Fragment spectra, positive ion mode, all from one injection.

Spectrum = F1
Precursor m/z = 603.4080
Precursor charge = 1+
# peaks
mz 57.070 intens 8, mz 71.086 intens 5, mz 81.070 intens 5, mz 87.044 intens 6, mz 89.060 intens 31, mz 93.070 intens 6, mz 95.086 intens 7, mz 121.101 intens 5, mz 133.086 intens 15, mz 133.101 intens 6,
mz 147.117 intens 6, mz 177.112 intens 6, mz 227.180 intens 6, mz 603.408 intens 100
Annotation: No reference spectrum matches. Candidate ion formulas, none certain: C32H59O10+ (score 0.23, explains 100%). Small ions: 95.086 C7H11+, 89.060 C4H9O2+, 57.070 C4H9+. RT = 6.2 min

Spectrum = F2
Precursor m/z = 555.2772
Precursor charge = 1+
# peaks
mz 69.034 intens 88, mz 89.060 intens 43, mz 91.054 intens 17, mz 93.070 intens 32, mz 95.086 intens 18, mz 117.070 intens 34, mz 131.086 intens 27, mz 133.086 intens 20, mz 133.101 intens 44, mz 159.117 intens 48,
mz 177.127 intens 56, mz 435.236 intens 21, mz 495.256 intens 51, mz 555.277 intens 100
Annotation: Ion formula probably C26H44NaO11+. Another ion of the same compound would help confirm this. RT = 6.1 min

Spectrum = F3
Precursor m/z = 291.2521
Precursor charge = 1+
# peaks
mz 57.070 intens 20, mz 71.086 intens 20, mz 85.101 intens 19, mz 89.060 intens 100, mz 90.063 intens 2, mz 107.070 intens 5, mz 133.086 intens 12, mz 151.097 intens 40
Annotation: Tentatively 2-[2-(2-decoxyethoxy)ethoxy]ethanol, CCCCCCCCCCOCCOCCOCCO or a related isomer (C16H34O4, [M+H]+). Class: Organooxygen compounds. RT = 6.1 min.
Chance of each structure for C16H34O4 [M+H]+: 53% 2-[2-(2-decoxyethoxy)ethoxy]ethanol, CCCCCCCCCCOCCOCCOCCO | 4% 2-[2-(2-decan-2-yloxyethoxy)ethoxy]ethanol, CCCCCCCCC(C)OCCOCCOCCO | 43% something else

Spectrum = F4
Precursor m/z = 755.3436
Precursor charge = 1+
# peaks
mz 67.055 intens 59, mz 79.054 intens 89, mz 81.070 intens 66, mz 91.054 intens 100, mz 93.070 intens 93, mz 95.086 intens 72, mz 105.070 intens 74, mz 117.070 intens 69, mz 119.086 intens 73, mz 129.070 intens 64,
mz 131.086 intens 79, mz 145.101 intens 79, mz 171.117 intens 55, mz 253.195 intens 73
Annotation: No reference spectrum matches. Candidate ion formulas, none certain: C32H55N2O18+ (score 0.43, explains 100%); C44H51O11+ (score 0.27, explains 100%). Small ions: 93.070 C7H9+, 91.054 C7H7+, 79.054 C6H7+. RT = 6.1 min

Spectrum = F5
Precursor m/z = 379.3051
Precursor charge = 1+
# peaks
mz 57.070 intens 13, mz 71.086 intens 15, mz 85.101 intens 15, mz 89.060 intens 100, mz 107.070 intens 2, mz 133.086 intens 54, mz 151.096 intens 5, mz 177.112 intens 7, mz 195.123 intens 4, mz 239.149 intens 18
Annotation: Tentatively 2-[2-[2-[2-(2-decoxyethoxy)ethoxy]ethoxy]ethoxy]ethanol, CCCCCCCCCCOCCOCCOCCOCCOCCO or a related isomer (C20H42O6, [M+H]+). Class: Organooxygen compounds. RT = 6.2 min.
Chance of each structure for C20H42O6 [M+H]+: 63% 2-[2-[2-[2-(2-decoxyethoxy)ethoxy]ethoxy]ethoxy]ethanol, CCCCCCCCCCOCCOCCOCCOCCOCCO | 3% CCCCCCC(C)CCOCCOCCOCCOCCOCCO | 34% something else

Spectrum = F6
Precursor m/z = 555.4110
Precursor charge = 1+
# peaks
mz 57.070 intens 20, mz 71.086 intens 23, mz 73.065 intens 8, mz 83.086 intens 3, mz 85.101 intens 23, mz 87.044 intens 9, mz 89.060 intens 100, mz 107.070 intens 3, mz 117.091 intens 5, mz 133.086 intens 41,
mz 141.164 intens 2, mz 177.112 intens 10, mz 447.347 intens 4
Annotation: Tentatively CCCCCCCCCCOCCOCCOCCOCCOCCOCCOCCOCCOCCO or a related isomer (C28H58O10, [M+H]+). Class: Organooxygen compounds. RT = 6.2 min.
Chance of each structure for C28H58O10 [M+H]+: 52% CCCCCCCCCCOCCOCCOCCOCCOCCOCCOCCOCCOCCO | 6% CC(C)CCCCCCCOCCOCCOCCOCCOCCOCCOCCOCCOCCO | 42% something else

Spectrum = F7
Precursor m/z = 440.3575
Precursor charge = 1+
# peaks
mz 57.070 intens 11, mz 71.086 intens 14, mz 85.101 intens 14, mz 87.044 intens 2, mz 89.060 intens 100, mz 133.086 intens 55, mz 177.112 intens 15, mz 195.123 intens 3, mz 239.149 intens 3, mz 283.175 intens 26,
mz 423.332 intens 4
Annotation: Tentatively CCCCCCCCCCOCCOCCOCCOCCOCCOCCO or a related isomer (C22H46O7, [M+NH4]+). Class: Organooxygen compounds. RT = 6.2 min.
Chance of each structure for C22H46O7 [M+NH4]+: 63% CCCCCCCCCCOCCOCCOCCOCCOCCOCCO | 6% CC(C)CCCCCCCOCCOCCOCCOCCOCCOCCO | 31% something else

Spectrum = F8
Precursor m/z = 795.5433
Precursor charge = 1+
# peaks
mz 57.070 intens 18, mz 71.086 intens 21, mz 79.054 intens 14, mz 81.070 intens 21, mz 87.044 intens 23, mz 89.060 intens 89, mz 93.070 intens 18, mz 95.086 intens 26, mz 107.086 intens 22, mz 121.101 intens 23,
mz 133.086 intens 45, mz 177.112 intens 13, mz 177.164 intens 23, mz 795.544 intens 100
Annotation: [M+Na]+ of C39H80O14, probably CC(O)COC(C)COC(C)COC(C)COC(C)COC(C)COC(C)COC(C)COC(C)COC(C)COC(C)COC(C)COC(C)CO. Class: Organooxygen compounds. Another ion of the same compound would help confirm this. RT = 6.1 min

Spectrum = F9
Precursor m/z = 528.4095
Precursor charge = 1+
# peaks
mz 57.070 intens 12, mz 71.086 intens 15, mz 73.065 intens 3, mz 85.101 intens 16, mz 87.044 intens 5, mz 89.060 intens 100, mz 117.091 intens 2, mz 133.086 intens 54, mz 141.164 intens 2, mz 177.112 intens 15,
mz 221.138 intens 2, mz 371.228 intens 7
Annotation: Likely CCCCCCCCCCOCCOCCOCCOCCOCCOCCOCCOCCO or a close isomer (C26H54O9, [M+NH4]+). Class: Organooxygen compounds. RT = 6.2 min.
Chance of each structure for C26H54O9 [M+NH4]+: 71% CCCCCCCCCCOCCOCCOCCOCCOCCOCCOCCOCCO | 29% something else

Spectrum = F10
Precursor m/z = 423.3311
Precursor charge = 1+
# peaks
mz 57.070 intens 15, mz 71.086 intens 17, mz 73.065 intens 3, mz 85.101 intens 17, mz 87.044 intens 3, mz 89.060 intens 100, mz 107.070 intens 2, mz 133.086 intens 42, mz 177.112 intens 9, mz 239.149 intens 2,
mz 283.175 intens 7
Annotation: Tentatively CCCCCCCCCCOCCOCCOCCOCCOCCOCCO or a related isomer (C22H46O7, [M+H]+). Class: Organooxygen compounds. RT = 6.2 min.
Chance of each structure for C22H46O7 [M+H]+: 60% CCCCCCCCCCOCCOCCOCCOCCOCCOCCO | 40% something else

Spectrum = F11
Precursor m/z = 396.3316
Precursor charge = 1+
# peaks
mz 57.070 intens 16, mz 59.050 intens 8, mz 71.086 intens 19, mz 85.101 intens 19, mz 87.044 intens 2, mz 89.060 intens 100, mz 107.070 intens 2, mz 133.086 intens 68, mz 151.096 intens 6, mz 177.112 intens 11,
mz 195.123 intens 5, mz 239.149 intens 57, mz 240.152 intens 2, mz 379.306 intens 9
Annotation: Tentatively 2-[2-[2-[2-(2-decoxyethoxy)ethoxy]ethoxy]ethoxy]ethanol, CCCCCCCCCCOCCOCCOCCOCCOCCO or a related isomer (C20H42O6, [M+NH4]+). Class: Organooxygen compounds. RT = 6.1 min.
Chance of each structure for C20H42O6 [M+NH4]+: 52% 2-[2-[2-[2-(2-decoxyethoxy)ethoxy]ethoxy]ethoxy]ethanol, CCCCCCCCCCOCCOCCOCCOCCOCCO | 6% CCCCC(C)CCCCOCCOCCOCCOCCOCCO | 5% CCCCCCC(C)CCOCCOCCOCCOCCOCCO | 4% CC(C)CCCCCCCOCCOCCOCCOCCOCCO | 4% CCCCCC(C)CCCOCCOCCOCCOCCOCCO | 29% something else

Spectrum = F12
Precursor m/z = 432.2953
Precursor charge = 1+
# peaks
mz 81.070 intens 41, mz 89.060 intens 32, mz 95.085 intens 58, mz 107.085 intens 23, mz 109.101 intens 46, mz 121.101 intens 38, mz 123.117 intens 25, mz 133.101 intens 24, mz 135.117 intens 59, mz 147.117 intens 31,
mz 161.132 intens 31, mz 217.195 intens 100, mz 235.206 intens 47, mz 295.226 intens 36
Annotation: Ion C22H42NO7+, likely [M+NH4]+ of C22H38O7; structure open. RT = 6.1 min

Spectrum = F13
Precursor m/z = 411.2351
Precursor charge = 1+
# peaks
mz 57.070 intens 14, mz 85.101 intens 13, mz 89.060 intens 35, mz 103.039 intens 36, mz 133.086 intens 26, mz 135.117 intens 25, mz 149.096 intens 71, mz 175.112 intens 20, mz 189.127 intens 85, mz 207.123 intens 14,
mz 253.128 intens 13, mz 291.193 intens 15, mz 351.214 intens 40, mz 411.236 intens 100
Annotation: Ion C20H36NaO7+, likely [M+Na]+ of C20H36O7; structure open. This scan alone may not settle the call. RT = 6.2 min

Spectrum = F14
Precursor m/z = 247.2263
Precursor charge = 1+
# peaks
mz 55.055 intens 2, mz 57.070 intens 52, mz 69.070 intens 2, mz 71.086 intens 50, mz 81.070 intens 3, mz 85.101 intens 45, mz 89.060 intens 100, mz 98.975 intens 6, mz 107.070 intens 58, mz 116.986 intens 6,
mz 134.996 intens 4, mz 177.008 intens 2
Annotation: Tentatively 2-(2-decoxyethoxy)ethanol, CCCCCCCCCCOCCOCCO or a related isomer (C14H30O3, [M+H]+). Class: Organooxygen compounds. RT = 6.2 min.
Chance of each structure for C14H30O3 [M+H]+: 69% 2-(2-decoxyethoxy)ethanol, CCCCCCCCCCOCCOCCO | 31% something else

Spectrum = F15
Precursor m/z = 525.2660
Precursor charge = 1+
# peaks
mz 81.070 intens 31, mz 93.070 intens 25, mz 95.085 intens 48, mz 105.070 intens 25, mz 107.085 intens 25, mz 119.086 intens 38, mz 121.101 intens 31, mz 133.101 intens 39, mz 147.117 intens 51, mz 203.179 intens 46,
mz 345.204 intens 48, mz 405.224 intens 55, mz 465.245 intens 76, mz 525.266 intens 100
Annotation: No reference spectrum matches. Candidate ion formulas, none certain: C22H41N2O12+ (score 0.34, explains 94%). Neutral losses: C2H4O2 to 465.245, C6H12O6 to 345.204. Small ions: 147.117 C11H15+, 119.086 C9H11+, 95.085 C7H11+. RT = 6.1 min

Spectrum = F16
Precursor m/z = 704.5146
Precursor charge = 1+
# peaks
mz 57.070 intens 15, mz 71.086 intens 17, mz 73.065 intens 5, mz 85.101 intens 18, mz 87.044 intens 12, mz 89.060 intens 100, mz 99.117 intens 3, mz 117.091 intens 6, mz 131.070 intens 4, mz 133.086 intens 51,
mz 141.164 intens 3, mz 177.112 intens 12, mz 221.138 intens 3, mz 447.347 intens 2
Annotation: Tentatively CCCCCCCCCCOCCOCCOCCOCCOCCOCCOCCOCCOCCOCCOCCOCCO or a related isomer (C34H70O13, [M+NH4]+). Class: Organooxygen compounds. RT = 6.2 min.
Chance of each structure for C34H70O13 [M+NH4]+: 58% CCCCCCCCCCOCCOCCOCCOCCOCCOCCOCCOCCOCCOCCOCCOCCO | 42% something else

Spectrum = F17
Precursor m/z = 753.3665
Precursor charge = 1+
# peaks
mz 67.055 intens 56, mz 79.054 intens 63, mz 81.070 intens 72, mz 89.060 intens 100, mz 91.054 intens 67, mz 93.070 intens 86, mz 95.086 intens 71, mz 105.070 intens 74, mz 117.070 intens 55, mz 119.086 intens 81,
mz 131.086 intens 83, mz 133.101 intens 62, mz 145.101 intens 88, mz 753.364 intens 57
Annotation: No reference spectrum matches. Candidate ion formulas, none certain: C42H57O10S+ (score 0.52, explains 100%); C36H58NaO15+ (score 0.27, explains 100%). Top candidate: [M+H]+ of C42H56O10S. Small ions: 145.101 C11H13+, 93.070 C7H9+, 89.060 C4H9O2+. RT = 6.1 min

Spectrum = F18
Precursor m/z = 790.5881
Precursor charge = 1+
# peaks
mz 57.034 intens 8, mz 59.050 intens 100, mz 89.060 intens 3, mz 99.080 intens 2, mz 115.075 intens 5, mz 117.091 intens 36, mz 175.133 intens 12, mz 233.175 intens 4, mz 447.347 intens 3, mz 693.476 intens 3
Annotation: [M+NH4]+ of C39H80O14, probably CC(O)COC(C)COC(C)COC(C)COC(C)COC(C)COC(C)COC(C)COC(C)COC(C)COC(C)COC(C)COC(C)CO. Class: Organooxygen compounds. RT = 6.1 min.
Chance of each structure for C39H80O14 [M+NH4]+: 77% CC(O)COC(C)COC(C)COC(C)COC(C)COC(C)COC(C)COC(C)COC(C)COC(C)COC(C)COC(C)COC(C)CO | 23% something else

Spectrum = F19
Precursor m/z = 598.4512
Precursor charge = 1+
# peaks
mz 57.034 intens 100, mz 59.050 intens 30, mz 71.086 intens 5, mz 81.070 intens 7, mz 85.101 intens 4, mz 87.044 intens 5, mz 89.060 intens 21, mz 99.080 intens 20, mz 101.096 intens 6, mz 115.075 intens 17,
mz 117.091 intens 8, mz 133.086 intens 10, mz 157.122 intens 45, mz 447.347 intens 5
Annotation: Ion C30H64NO10+, likely [M+NH4]+ of C30H60O10; structure open. RT = 6.2 min.
Chance of each structure for C30H60O10 [M+NH4]+: 7% C=CCOCC(C)OCC(C)OCC(C)OCC(C)OCC(C)OCC(C)OCC(C)OCC(C)OCC(C)O (in silico) | 4% C=CCOC(C)COC(C)COC(C)COC(C)COC(C)COC(C)COC(C)COC(C)COC(C)CO (in silico) | 89% something else

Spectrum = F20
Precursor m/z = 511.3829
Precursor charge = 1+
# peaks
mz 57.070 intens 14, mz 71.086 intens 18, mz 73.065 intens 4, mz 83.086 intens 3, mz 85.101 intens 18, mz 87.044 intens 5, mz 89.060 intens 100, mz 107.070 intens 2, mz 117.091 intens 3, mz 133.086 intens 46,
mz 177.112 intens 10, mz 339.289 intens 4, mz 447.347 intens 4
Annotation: Tentatively CCCCCCCCCCOCCOCCOCCOCCOCCOCCOCCOCCO or a related isomer (C26H54O9, [M+H]+). Class: Organooxygen compounds. RT = 6.2 min.
Chance of each structure for C26H54O9 [M+H]+: 62% CCCCCCCCCCOCCOCCOCCOCCOCCOCCOCCOCCO | 38% something else

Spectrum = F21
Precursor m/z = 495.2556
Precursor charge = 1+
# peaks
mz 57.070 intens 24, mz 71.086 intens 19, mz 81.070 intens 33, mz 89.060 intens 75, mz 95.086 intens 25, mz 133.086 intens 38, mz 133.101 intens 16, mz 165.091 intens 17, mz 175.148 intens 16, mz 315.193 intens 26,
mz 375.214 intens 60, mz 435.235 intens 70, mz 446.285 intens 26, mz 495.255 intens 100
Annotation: Ion C24H40NaO9+, likely [M+Na]+ of C24H40O9; structure open. RT = 6.1 min

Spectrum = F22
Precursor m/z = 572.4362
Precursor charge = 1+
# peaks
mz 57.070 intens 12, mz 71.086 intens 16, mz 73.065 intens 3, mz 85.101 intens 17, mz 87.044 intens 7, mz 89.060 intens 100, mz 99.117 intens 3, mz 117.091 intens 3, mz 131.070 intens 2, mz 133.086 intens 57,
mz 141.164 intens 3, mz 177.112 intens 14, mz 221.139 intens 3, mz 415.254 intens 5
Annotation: Tentatively CCCCCCCCCCOCCOCCOCCOCCOCCOCCOCCOCCOCCO or a related isomer (C28H58O10, [M+NH4]+). Class: Organooxygen compounds. RT = 6.2 min.
Chance of each structure for C28H58O10 [M+NH4]+: 54% CCCCCCCCCCOCCOCCOCCOCCOCCOCCOCCOCCOCCO | 4% CC(C)CCCCCCCOCCOCCOCCOCCOCCOCCOCCOCCOCCO | 42% something else

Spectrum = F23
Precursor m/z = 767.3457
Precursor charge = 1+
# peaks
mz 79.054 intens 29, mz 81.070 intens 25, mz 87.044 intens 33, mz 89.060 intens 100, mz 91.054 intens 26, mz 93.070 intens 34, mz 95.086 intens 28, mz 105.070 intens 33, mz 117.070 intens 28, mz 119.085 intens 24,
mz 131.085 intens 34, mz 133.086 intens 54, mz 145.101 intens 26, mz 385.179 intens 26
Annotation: Ion formula probably C36H56NaO16+. Another ion of the same compound would help confirm this. RT = 6.1 min

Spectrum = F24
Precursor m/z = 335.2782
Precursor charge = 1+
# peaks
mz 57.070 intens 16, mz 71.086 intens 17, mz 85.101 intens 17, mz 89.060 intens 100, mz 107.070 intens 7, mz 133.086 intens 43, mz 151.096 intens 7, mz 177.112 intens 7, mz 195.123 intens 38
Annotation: Tentatively 2-[2-[2-(2-decoxyethoxy)ethoxy]ethoxy]ethanol, CCCCCCCCCCOCCOCCOCCOCCO or a related isomer (C18H38O5, [M+H]+). Class: Organooxygen compounds. RT = 6.2 min.
Chance of each structure for C18H38O5 [M+H]+: 70% 2-[2-[2-(2-decoxyethoxy)ethoxy]ethoxy]ethanol, CCCCCCCCCCOCCOCCOCCOCCO | 30% something else

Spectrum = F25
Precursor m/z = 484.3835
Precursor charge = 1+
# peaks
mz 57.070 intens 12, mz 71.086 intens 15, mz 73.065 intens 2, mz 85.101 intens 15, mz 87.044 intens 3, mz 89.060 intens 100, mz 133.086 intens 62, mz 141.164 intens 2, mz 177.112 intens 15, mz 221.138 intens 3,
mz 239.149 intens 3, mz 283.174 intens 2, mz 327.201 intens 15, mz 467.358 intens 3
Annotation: Tentatively CCCCCCCCCCOCCOCCOCCOCCOCCOCCOCCO or a related isomer (C24H50O8, [M+NH4]+). Class: Organooxygen compounds. RT = 6.2 min.
Chance of each structure for C24H50O8 [M+NH4]+: 67% CCCCCCCCCCOCCOCCOCCOCCOCCOCCOCCO | 33% something else

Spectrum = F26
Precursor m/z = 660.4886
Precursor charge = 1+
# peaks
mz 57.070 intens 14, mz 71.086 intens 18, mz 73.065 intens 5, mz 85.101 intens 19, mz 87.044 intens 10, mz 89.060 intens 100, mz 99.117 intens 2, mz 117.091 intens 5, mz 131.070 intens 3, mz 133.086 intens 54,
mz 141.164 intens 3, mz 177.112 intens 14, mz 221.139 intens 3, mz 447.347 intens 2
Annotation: Tentatively CCCCCCCCCCOCCOCCOCCOCCOCCOCCOCCOCCOCCOCCOCCO or a related isomer (C32H66O12, [M+NH4]+). Class: Organooxygen compounds. RT = 6.2 min.
Chance of each structure for C32H66O12 [M+NH4]+: 61% CCCCCCCCCCOCCOCCOCCOCCOCCOCCOCCOCCOCCOCCOCCO | 39% something else

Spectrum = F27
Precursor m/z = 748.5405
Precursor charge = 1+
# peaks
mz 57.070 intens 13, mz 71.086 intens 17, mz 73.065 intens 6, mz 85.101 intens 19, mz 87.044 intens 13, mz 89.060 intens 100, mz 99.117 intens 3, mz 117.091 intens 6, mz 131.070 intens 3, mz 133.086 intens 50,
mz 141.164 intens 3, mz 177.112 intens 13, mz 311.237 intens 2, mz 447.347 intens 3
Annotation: Tentatively CCCCCCCCCCOCCOCCOCCOCCOCCOCCOCCOCCOCCOCCOCCOCCOCCO or a related isomer (C36H74O14, [M+NH4]+). Class: Organooxygen compounds. RT = 6.2 min.
Chance of each structure for C36H74O14 [M+NH4]+: 61% CCCCCCCCCCOCCOCCOCCOCCOCCOCCOCCOCCOCCOCCOCCOCCOCCO | 39% something else

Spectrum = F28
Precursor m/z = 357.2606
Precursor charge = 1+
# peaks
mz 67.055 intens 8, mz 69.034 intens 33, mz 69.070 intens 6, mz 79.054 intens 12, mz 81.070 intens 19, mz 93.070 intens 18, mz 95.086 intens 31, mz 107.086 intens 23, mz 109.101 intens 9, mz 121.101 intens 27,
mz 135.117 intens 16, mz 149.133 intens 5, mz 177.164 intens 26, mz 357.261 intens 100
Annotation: Tentatively 2-[2-[2-(2-decoxyethoxy)ethoxy]ethoxy]ethanol, CCCCCCCCCCOCCOCCOCCOCCO or a related isomer (C18H38O5, [M+Na]+). Class: Organooxygen compounds. Another ion of the same compound would help confirm this. RT = 6.1 min

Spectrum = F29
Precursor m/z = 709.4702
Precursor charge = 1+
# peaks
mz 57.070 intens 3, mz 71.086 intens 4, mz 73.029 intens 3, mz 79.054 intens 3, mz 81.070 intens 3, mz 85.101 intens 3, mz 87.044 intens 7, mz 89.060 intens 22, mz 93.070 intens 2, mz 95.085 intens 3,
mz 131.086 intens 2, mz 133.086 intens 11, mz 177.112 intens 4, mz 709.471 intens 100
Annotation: Ion C34H70NaO13+, likely [M+Na]+ of C34H70O13; structure open. Class: Organooxygen compounds. Another ion of the same compound would help confirm this. RT = 6.2 min

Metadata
Species: Homo sapiens
Instrument: Q Exactive
Study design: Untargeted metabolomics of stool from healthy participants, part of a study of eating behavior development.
Run details: clinical group: healthy; extract: ethanol-water (9:1); material: stool; method: C18 RP-UHPLC, Q Exactive, positive mode
Title: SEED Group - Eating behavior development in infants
